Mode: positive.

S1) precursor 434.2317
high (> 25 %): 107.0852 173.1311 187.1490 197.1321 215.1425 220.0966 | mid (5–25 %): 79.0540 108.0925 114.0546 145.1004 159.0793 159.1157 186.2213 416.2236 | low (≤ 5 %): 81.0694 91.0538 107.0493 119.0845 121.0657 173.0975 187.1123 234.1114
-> Tentatively fusaridione A, CC=C(C)C=C(C)C=CC=C(C)C=CC(=O)C1(C)C(=O)NC(Cc2ccc(O)cc2)C1=O (C27H31NO4, [M+H]+). tR 7.6 min.
Peak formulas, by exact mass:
79.0540 C6H7+
91.0538 C7H7+
107.0852 C8H11+
114.0546 C5H8NO2+
119.0845 C9H11+
145.1004 C11H13+
159.0793 C11H11O+
159.1157 C12H15+
187.1123 C13H15O+
197.1321 C15H17+
215.1425 C15H19O+
220.0966 C12H14NO3+
Possible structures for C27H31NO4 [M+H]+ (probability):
0.63 fusaridione A, CC=C(C)C=C(C)C=CC=C(C)C=CC(=O)C1(C)C(=O)NC(Cc2ccc(O)cc2)C1=O
0.37 none of these

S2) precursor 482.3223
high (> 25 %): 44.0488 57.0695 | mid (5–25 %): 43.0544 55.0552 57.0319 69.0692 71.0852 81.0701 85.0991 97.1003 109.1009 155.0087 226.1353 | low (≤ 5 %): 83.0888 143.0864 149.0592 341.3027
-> Probably LPE 18:0, C23H48NO7P, as [M+H]+. tR 7.6 min.
Peak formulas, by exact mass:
43.0544 C3H7+
44.0488 C2H6N+
57.0695 C4H9+
69.0692 C5H9+
71.0852 C5H11+
81.0701 C6H9+
97.1003 C7H13+
109.1009 C8H13+
149.0592 C9H9O2+

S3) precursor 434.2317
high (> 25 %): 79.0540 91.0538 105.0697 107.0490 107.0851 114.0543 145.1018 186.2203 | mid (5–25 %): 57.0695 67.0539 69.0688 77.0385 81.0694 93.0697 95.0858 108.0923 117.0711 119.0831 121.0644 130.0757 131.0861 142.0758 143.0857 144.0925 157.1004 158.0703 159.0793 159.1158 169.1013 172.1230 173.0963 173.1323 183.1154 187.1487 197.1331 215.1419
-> Best ion formula, uncertain: C27H32NO4+. tR 7.5 min.
Peak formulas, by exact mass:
57.0695 C4H9+
67.0539 C5H7+
77.0385 C6H5+
79.0540 C6H7+
81.0694 C6H9+
91.0538 C7H7+
93.0697 C7H9+
95.0858 C7H11+
105.0697 C8H9+
107.0490 C7H7O+
107.0851 C8H11+
114.0543 C5H8NO2+
121.0644 C8H9O+
131.0861 C10H11+
143.0857 C11H11+
145.1018 C11H13+
157.1004 C12H13+
159.0793 C11H11O+
159.1158 C12H15+
169.1013 C13H13+
173.0963 C12H13O+
173.1323 C13H17+
187.1487 C14H19+
197.1331 C15H17+
215.1419 C15H19O+

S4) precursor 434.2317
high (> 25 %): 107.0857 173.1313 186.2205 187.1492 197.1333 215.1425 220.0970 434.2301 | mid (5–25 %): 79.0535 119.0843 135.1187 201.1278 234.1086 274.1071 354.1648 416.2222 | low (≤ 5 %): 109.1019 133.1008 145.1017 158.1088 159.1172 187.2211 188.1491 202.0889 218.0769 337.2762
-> Tentatively fusaridione A, CC=C(C)C=C(C)C=CC=C(C)C=CC(=O)C1(C)C(=O)NC(Cc2ccc(O)cc2)C1=O (C27H31NO4, [M+H]+). Likely class: Prenol lipids. tR 7.6 min.
Peak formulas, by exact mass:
79.0535 C6H7+
107.0857 C8H11+
109.1019 C8H13+
133.1008 C10H13+
173.1313 C13H17+
201.1278 C14H17O+
215.1425 C15H19O+
220.0970 C12H14NO3+
274.1071 C15H16NO4+
416.2222 C27H30NO3+ (H2O lost)
434.2301 C27H32NO4+ (precursor)
Possible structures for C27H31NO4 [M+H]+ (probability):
0.63 fusaridione A, CC=C(C)C=C(C)C=CC=C(C)C=CC(=O)C1(C)C(=O)NC(Cc2ccc(O)cc2)C1=O
0.37 none of these

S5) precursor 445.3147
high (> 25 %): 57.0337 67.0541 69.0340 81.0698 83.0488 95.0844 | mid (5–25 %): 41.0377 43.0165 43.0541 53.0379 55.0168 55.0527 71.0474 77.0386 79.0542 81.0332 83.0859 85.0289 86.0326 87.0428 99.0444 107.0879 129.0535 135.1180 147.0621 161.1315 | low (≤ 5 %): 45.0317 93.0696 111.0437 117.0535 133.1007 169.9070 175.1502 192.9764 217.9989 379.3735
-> Tentatively the lipid FA 18:2 ester of mannitol (C24H44O7, [M+H]+). tR 7.5 min.
Peak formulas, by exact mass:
41.0377 C3H5+
43.0541 C3H7+
53.0379 C4H5+
55.0168 C3H3O+
57.0337 C3H5O+
67.0541 C5H7+
69.0340 C4H5O+
77.0386 C6H5+
79.0542 C6H7+
81.0332 C5H5O+
81.0698 C6H9+
83.0488 C5H7O+
83.0859 C6H11+
85.0289 C4H5O2+
93.0696 C7H9+
99.0444 C5H7O2+
111.0437 C6H7O2+
117.0535 C5H9O3+
129.0535 C6H9O3+
161.1315 C12H17+

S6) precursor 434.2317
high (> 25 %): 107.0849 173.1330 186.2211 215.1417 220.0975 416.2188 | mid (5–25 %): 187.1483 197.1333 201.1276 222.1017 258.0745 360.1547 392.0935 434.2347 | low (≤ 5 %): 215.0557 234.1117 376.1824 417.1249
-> The ion is C27H32NO4+. Likely class: Prenol lipids. tR 7.6 min.
Peak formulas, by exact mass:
107.0849 C8H11+
173.1330 C13H17+
187.1483 C14H19+
201.1276 C14H17O+
220.0975 C12H14NO3+
234.1117 C13H16NO3+
258.0745 C14H12NO4+
434.2347 C27H32NO4+ (precursor)

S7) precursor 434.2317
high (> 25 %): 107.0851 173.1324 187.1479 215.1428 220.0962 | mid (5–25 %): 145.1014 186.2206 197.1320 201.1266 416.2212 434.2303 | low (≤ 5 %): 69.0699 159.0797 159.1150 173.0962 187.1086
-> Tentatively fusaridione A, CC=C(C)C=C(C)C=CC=C(C)C=CC(=O)C1(C)C(=O)NC(Cc2ccc(O)cc2)C1=O (C27H31NO4, [M+H]+). tR 7.6 min.
Peak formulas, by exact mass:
107.0851 C8H11+
145.1014 C11H13+
173.0962 C12H13O+
173.1324 C13H17+
187.1479 C14H19+
197.1320 C15H17+
201.1266 C14H17O+
215.1428 C15H19O+
220.0962 C12H14NO3+
416.2212 C27H30NO3+ (H2O lost)
434.2303 C27H32NO4+ (precursor)
Possible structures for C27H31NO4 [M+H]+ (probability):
0.64 fusaridione A, CC=C(C)C=C(C)C=CC=C(C)C=CC(=O)C1(C)C(=O)NC(Cc2ccc(O)cc2)C1=O
0.36 none of these

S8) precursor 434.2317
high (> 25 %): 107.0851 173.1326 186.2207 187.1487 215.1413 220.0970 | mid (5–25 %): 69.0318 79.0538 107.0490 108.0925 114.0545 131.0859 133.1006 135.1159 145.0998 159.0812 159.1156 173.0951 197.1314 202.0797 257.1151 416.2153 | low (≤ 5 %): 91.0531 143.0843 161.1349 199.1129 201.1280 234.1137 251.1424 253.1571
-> Tentatively fusaridione A, CC=C(C)C=C(C)C=CC=C(C)C=CC(=O)C1(C)C(=O)NC(Cc2ccc(O)cc2)C1=O (C27H31NO4, [M+H]+). Likely class: Prenol lipids. tR 7.6 min.
Peak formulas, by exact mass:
79.0538 C6H7+
91.0531 C7H7+
107.0490 C7H7O+
107.0851 C8H11+
114.0545 C5H8NO2+
131.0859 C10H11+
133.1006 C10H13+
135.1159 C10H15+
159.0812 C11H11O+
159.1156 C12H15+
173.0951 C12H13O+
173.1326 C13H17+
187.1487 C14H19+
197.1314 C15H17+
220.0970 C12H14NO3+
Possible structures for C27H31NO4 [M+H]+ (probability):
0.62 fusaridione A, CC=C(C)C=C(C)C=CC=C(C)C=CC(=O)C1(C)C(=O)NC(Cc2ccc(O)cc2)C1=O
0.38 none of these

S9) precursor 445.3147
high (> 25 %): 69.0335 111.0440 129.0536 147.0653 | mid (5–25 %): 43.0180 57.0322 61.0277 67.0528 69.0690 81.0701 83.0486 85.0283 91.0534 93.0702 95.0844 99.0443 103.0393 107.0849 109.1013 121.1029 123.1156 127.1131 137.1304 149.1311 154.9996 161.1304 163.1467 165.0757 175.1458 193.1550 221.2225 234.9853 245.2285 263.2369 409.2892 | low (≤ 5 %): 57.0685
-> Tentatively the lipid FA 18:2 ester of mannitol (C24H44O7, [M+H]+). tR 7.5 min.
Peak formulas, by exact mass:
43.0180 C2H3O+
61.0277 C2H5O2+
69.0335 C4H5O+
69.0690 C5H9+
81.0701 C6H9+
83.0486 C5H7O+
85.0283 C4H5O2+
91.0534 C7H7+
93.0702 C7H9+
95.0844 C7H11+
99.0443 C5H7O2+
103.0393 C4H7O3+
107.0849 C8H11+
109.1013 C8H13+
111.0440 C6H7O2+
129.0536 C6H9O3+
147.0653 C6H11O4+
165.0757 C6H13O5+
263.2369 C18H31O+

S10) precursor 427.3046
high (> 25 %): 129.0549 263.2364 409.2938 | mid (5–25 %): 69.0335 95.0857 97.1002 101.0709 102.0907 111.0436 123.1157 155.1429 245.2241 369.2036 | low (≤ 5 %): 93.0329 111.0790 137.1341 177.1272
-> Likely formula C24H42O6 ([M+H]+, ion C24H43O6+). tR 7.5 min.
Peak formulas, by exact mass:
69.0335 C4H5O+
95.0857 C7H11+
97.1002 C7H13+
111.0436 C6H7O2+
123.1157 C9H15+
129.0549 C6H9O3+
155.1429 C10H19O+
177.1272 C12H17O+
263.2364 C18H31O+
409.2938 C24H41O5+ (H2O lost)
Possible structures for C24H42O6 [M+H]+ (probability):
0.33 CCCCCC=CCC=CCCCCCCCC(=O)OCC(O)C1OCC(O)C1O
0.08 CCCCCCC(O)CC=CCCCCCCCC(=O)OC1COC2C(O)COC12
0.05 CCCCCC=CCC=CCCCCCCCC(=O)OC(CO)C1OCC(O)C1O
0.54 none of these

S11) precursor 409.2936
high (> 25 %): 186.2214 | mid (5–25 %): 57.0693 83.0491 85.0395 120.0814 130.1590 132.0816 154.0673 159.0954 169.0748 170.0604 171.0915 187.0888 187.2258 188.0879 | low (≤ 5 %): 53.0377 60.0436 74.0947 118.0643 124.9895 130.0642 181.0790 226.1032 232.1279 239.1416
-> Low-mass fragments fit 171.0915 C11H11N2+, 130.1590 C8H20N+, 85.0395 C3H5N2O+, 83.0491 C5H7O+, 57.0693 C4H9+. tR 7.5 min.

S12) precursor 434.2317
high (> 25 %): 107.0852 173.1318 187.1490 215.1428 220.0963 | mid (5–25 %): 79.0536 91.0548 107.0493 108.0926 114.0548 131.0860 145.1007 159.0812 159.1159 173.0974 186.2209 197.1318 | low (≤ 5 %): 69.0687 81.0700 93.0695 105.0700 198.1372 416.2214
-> Tentatively fusaridione A, CC=C(C)C=C(C)C=CC=C(C)C=CC(=O)C1(C)C(=O)NC(Cc2ccc(O)cc2)C1=O (C27H31NO4, [M+H]+). tR 7.5 min.
Peak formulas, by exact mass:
79.0536 C6H7+
81.0700 C6H9+
91.0548 C7H7+
105.0700 C8H9+
107.0493 C7H7O+
107.0852 C8H11+
114.0548 C5H8NO2+
131.0860 C10H11+
145.1007 C11H13+
159.1159 C12H15+
173.1318 C13H17+
197.1318 C15H17+
215.1428 C15H19O+
220.0963 C12H14NO3+
Possible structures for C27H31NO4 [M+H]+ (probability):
0.63 fusaridione A, CC=C(C)C=C(C)C=CC=C(C)C=CC(=O)C1(C)C(=O)NC(Cc2ccc(O)cc2)C1=O
0.37 none of these

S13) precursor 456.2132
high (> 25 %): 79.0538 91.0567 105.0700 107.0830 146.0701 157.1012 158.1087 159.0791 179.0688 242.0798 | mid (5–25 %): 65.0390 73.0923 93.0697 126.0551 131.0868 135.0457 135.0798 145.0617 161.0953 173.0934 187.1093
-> Tentatively fusaridione A, CC=C(C)C=C(C)C=CC=C(C)C=CC(=O)C1(C)C(=O)NC(Cc2ccc(O)cc2)C1=O (C27H31NO4, [M+Na]+). Another ion of the same compound would help confirm this. tR 7.6 min.
Peak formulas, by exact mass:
65.0390 C5H5+
79.0538 C6H7+
93.0697 C7H9+
105.0700 C8H9+
126.0551 C6H8NO2+
135.0798 C9H11O+
145.0617 C8H10NaO+
157.1012 C12H13+
158.1087 C12H14+•
161.0953 C11H13O+
173.0934 C10H14NaO+
187.1093 C11H16NaO+
242.0798 C14H12NO3+

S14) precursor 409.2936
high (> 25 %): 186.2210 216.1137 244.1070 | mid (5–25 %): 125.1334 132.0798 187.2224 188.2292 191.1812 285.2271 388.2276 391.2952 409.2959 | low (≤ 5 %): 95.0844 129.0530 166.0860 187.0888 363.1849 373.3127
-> Best ion formula, uncertain: C24H41O5+. Another ion of the same compound would help confirm this. Much of the strong signal is not assigned to this ion. tR 7.5 min.

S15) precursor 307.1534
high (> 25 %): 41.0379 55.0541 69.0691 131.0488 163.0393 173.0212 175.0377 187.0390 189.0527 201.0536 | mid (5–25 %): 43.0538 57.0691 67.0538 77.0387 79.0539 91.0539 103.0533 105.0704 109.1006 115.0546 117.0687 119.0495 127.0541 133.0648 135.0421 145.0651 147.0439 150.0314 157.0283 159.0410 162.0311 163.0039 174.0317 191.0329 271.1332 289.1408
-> Likely formula C17H22O5 ([M+H]+, ion C17H23O5+). tR 7.5 min.
Peak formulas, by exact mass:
41.0379 C3H5+
43.0538 C3H7+
55.0541 C4H7+
57.0691 C4H9+
67.0538 C5H7+
69.0691 C5H9+
77.0387 C6H5+
79.0539 C6H7+
91.0539 C7H7+
103.0533 C8H7+
105.0704 C8H9+
109.1006 C8H13+
115.0546 C9H7+
119.0495 C8H7O+
127.0541 C10H7+
131.0488 C9H7O+
133.0648 C9H9O+
145.0651 C10H9O+
147.0439 C9H7O2+
150.0314 C8H6O3+•
163.0393 C9H7O3+
174.0317 C10H6O3+•
191.0329 C10H7O4+
271.1332 C17H19O3+ (2 H2O lost)
Possible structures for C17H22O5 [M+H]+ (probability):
0.15 CCCCCCCC1CC2=CC(=O)C(C(=O)O)=C(O)C2=CO1
0.85 none of these

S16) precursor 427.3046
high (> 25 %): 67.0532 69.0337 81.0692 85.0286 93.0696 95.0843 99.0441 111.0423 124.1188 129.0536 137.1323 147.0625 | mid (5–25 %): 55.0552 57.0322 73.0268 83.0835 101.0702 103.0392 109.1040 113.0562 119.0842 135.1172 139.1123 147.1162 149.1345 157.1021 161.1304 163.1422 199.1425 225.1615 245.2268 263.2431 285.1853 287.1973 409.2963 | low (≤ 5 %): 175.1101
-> Best ion formula, uncertain: C24H43O6+. tR 7.5 min.
Peak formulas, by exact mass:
67.0532 C5H7+
69.0337 C4H5O+
81.0692 C6H9+
85.0286 C4H5O2+
93.0696 C7H9+
99.0441 C5H7O2+
103.0392 C4H7O3+
129.0536 C6H9O3+
135.1172 C10H15+
137.1323 C10H17+
139.1123 C9H15O+
147.1162 C11H15+
245.2268 C18H29+
Possible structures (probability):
0.05 CCCCCCC(O)CC=CCCCCCCCC(=O)OC1COC2C(O)COC12 as [M+H]+
0.04 CCCCCCC(O)CC=CCCCCCCCC(=O)OC(CO)C1OCC(O)C1O as [M+H-H2O]+
0.03 CCCCCC=CCC=CCCCCCCCC(=O)OC(CO)C1OCC(O)C1O as [M+H]+
0.88 none of these

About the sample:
Sample origin: Penicillium atrosanguineum
Acquired on: 6545 Q-TOF LC/MS
Preparation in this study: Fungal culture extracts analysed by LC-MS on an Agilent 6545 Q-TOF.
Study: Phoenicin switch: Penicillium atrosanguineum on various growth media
Keywords: Penicillium, atrosanguineum, carbon-sources
